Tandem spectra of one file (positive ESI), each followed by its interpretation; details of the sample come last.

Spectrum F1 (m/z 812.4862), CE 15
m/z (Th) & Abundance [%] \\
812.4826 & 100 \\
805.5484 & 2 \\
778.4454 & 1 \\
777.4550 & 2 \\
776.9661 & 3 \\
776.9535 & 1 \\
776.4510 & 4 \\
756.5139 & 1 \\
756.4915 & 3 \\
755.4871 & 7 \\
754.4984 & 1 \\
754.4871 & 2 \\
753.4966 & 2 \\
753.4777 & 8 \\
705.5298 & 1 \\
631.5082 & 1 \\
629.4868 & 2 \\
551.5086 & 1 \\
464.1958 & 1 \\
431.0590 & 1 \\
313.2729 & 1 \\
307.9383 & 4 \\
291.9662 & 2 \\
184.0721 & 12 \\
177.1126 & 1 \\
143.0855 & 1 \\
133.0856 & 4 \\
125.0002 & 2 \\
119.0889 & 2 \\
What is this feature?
By mass alone: 143.0855 C11H11+, 133.0856 C6H13O3+. Often a marker: 133.0856 (polyethylene glycol unit); isomers are possible. The spectrum may be mixed. Elutes at 99 s.

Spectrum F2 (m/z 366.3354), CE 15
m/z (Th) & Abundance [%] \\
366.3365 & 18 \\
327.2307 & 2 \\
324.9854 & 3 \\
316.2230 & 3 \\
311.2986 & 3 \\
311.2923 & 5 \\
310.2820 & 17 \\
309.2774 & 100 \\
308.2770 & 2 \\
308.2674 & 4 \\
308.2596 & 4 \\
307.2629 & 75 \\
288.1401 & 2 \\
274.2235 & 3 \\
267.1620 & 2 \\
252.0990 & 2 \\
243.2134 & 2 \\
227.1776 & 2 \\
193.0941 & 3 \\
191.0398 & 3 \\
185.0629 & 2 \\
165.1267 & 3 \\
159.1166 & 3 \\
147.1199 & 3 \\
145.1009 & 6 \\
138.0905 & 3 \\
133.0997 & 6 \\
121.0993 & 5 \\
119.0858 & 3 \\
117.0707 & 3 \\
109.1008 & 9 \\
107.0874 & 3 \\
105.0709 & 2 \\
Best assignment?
Composition C23H44NO2+; not identified further. Elutes at 103 s.

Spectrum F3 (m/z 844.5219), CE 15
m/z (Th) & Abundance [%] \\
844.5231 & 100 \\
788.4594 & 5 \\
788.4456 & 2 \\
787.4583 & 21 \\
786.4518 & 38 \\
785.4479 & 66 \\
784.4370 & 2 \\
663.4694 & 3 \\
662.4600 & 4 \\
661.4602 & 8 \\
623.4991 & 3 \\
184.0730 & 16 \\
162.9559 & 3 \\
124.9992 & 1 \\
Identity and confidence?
Tentative composition C46H80KNO8P+. Another ion of the same compound would help confirm this. Elutes at 109 s.

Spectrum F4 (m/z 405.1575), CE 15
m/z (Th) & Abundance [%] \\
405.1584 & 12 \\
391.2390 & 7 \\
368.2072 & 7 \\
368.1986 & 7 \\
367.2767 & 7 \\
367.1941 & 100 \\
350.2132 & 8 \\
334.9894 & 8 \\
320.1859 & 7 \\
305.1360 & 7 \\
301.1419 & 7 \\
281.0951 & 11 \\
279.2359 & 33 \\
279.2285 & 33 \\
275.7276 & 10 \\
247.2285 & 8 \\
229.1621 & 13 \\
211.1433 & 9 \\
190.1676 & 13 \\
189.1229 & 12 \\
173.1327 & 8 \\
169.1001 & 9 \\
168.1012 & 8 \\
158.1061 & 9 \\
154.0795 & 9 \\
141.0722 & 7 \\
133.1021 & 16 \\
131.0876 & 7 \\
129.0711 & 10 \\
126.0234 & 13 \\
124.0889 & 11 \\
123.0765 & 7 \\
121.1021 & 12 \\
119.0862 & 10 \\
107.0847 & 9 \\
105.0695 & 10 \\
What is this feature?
By mass alone: 173.1327 C13H17+, 105.0695 C8H9+. Elutes at 95 s.

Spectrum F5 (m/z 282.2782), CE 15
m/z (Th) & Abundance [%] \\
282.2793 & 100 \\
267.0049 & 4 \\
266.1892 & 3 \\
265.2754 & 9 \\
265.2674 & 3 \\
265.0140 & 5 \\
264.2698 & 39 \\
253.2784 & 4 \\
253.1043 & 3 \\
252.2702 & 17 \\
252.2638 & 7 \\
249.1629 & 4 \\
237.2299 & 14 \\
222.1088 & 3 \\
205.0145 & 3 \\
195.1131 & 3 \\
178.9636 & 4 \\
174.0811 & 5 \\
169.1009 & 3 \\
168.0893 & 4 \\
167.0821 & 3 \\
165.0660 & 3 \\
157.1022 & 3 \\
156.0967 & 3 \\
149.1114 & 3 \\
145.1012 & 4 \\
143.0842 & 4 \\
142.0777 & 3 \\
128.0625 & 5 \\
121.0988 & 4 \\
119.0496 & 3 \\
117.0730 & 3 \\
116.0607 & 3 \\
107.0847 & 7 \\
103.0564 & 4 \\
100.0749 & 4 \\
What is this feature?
Tentative composition C18H36NO+. This scan alone may not settle the call. Elutes at 95 s.

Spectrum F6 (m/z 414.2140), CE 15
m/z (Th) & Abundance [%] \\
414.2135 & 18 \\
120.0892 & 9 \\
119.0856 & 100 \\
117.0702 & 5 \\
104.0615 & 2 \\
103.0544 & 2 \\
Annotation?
Formula candidates: C26H28N3O2+ (score 0.09, explains 100%). By mass alone: 119.0856 C9H11+. Elutes at 81 s.

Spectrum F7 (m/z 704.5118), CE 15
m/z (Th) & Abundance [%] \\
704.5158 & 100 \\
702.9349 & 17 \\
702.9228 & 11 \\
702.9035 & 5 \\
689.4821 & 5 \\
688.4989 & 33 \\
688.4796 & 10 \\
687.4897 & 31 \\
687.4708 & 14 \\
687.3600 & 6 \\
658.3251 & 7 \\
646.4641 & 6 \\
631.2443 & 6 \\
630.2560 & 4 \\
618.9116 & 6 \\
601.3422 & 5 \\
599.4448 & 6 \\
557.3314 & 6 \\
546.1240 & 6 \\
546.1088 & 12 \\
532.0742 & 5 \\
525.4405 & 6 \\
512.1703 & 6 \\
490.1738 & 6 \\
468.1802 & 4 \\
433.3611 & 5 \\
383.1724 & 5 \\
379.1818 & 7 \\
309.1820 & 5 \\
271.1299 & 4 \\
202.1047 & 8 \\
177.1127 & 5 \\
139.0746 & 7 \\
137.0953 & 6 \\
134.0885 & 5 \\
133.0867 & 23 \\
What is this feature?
Composition C34H74NO13+; not identified further. This scan alone may not settle the call. Elutes at 91 s.

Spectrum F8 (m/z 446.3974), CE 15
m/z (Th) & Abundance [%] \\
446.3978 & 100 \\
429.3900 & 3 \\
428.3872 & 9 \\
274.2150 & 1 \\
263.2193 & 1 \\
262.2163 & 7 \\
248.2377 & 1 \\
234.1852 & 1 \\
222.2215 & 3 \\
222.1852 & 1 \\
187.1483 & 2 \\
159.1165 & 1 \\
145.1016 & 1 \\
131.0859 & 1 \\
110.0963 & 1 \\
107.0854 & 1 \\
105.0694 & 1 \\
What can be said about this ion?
Tentative composition C29H52NO2+. This scan alone may not settle the call. Estimated probability 0.81. Elutes at 93 s.
Annotated peaks: 105.0694: C8H9+ | 107.0854: C8H11+ | 110.0963: C7H12N+ | 131.0859: C10H11+ | 145.1016: C11H13+ | 159.1165: C12H15+ | 187.1483: C14H19+ | 222.1852: C14H24NO+ | 222.2215: C15H28N+ | 234.1852: C15H24NO+ | 248.2377: C17H30N+ | 262.2163: C17H28NO+ | 428.3872: C29H50NO+ (loss of H2O) | 446.3978: C29H52NO2+ precursor

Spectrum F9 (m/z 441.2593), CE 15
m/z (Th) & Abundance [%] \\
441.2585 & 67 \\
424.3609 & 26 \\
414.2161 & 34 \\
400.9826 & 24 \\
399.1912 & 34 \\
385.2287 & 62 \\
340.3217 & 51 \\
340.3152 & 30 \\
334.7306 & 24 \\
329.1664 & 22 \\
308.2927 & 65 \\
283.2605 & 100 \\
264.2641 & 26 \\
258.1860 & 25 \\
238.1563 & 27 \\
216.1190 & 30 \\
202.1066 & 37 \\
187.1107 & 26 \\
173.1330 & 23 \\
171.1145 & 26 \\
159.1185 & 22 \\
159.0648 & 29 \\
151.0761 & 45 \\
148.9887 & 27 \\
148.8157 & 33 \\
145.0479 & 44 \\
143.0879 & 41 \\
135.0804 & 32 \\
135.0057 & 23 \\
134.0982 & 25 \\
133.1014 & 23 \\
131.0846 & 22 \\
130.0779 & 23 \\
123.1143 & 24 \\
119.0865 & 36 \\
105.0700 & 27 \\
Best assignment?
By mass alone: 173.1330 C13H17+, 135.0804 C9H11O+, 133.1014 C10H13+, 105.0700 C8H9+. Elutes at 77 s.

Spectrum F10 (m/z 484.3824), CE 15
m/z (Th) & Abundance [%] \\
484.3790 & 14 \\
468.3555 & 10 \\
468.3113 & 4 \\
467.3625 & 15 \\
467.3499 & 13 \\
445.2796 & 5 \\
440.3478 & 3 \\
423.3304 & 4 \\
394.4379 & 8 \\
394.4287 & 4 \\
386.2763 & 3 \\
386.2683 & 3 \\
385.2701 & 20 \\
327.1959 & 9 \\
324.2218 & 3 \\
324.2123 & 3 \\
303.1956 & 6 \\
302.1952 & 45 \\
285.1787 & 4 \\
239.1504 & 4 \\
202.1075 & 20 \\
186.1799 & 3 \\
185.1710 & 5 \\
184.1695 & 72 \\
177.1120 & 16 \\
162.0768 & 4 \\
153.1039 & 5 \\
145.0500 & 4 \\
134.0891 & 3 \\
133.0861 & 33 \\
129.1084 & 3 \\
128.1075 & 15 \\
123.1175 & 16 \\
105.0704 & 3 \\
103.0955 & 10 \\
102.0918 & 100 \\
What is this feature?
Composition C24H54NO8+; not identified further. This scan alone may not settle the call. Estimated probability 0.97. Elutes at 86 s.
Annotated peaks: 123.1175: C9H15+ | 133.0861: C6H13O3+ | 145.0500: C6H9O4+ | 177.1120: C8H17O4+ | 184.1695: C11H22NO+ | 202.1075: C9H16NO4+ | 484.3790: C24H54NO8+ precursor

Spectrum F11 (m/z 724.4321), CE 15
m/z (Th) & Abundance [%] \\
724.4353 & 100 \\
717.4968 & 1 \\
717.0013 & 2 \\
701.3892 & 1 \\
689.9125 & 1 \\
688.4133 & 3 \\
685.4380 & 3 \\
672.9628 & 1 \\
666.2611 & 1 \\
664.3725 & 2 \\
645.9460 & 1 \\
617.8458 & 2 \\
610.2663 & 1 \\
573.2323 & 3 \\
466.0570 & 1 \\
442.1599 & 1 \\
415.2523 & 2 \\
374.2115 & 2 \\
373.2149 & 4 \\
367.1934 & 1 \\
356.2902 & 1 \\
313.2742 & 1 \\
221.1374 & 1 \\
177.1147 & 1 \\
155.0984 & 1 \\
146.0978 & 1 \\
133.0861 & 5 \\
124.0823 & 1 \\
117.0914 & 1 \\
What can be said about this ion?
Losses from the precursor: 2 H2O to 688.4133. By mass alone: 133.0861 C6H13O3+, 117.0914 C6H13O2+. Often a marker: 133.0861 (polyethylene glycol unit); isomers are possible. The spectrum may be mixed. Elutes at 96 s.

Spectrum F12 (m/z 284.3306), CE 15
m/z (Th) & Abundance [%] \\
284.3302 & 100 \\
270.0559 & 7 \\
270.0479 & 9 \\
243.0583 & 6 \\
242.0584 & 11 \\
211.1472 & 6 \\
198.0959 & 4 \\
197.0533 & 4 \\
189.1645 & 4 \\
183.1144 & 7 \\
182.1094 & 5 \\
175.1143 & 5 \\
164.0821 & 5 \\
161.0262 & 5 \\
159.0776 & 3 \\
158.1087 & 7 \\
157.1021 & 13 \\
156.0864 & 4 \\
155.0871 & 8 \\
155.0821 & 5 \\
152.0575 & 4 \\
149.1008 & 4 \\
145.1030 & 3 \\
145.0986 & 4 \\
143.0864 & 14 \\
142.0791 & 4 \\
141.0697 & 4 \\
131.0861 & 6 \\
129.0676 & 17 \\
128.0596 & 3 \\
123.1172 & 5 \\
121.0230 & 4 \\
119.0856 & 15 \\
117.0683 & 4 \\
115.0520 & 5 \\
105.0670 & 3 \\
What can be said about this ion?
No confident match or formula. Elutes at 104 s.

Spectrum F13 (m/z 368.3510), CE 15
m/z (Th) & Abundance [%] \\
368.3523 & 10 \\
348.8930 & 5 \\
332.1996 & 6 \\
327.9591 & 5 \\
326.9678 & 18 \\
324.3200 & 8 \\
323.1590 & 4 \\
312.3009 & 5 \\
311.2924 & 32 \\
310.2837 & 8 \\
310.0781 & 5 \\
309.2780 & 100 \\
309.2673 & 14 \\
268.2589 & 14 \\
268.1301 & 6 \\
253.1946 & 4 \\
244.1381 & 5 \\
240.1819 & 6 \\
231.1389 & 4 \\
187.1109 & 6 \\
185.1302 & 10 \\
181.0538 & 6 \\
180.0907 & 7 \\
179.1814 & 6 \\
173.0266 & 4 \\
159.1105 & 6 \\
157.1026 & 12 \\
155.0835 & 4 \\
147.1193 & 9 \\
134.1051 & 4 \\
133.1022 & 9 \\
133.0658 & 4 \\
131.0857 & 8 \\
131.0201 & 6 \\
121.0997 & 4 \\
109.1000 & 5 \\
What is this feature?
Tentative composition C23H46NO2+. Estimated probability 0.79. Elutes at 104 s.
Annotated peaks: 131.0857: C10H11+ | 309.2780: C20H37O2+ (loss of C3H9N) | 368.3523: C23H46NO2+ precursor

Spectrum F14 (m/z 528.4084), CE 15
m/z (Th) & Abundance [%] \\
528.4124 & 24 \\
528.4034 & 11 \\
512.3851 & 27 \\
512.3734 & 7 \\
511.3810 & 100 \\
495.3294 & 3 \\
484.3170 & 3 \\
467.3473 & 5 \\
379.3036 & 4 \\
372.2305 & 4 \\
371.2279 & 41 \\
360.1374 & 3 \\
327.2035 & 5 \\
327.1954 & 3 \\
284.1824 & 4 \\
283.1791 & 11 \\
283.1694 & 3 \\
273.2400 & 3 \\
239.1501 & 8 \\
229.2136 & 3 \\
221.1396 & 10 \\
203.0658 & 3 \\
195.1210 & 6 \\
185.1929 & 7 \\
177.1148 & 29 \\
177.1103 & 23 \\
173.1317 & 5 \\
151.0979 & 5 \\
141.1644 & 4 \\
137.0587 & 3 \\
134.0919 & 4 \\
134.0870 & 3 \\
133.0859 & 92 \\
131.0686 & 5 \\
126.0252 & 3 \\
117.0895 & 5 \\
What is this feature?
Tentative composition C26H58NO9+. This scan alone may not settle the call. Elutes at 86 s.

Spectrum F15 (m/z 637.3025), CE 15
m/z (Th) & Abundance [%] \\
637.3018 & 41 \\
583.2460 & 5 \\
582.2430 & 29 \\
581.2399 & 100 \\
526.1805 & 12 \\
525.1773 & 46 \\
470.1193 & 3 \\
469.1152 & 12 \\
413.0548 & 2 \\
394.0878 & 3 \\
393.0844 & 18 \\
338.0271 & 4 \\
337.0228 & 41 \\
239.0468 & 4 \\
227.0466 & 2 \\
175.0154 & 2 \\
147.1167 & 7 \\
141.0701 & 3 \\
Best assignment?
Tentative composition C33H51O8P2+. Elutes at 76 s.

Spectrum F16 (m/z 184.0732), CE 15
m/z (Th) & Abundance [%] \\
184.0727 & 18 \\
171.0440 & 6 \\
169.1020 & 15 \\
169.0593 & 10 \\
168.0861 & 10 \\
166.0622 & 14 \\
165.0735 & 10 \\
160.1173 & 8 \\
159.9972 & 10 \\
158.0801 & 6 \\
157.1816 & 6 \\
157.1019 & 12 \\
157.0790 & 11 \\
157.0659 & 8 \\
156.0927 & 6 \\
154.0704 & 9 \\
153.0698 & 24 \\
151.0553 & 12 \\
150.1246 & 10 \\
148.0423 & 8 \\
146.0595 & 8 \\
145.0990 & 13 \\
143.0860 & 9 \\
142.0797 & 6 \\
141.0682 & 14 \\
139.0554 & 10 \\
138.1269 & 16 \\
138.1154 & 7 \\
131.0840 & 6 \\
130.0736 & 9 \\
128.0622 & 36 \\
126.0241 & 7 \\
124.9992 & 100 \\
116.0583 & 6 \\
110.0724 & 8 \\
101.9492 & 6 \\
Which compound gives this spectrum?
Composition C5H15NO4P+; not identified further. This scan alone may not settle the call. Some main peaks are unassigned, so the spectrum may be mixed. Elutes at 117 s.

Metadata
MS platform: Waters SYNAPT G2-S
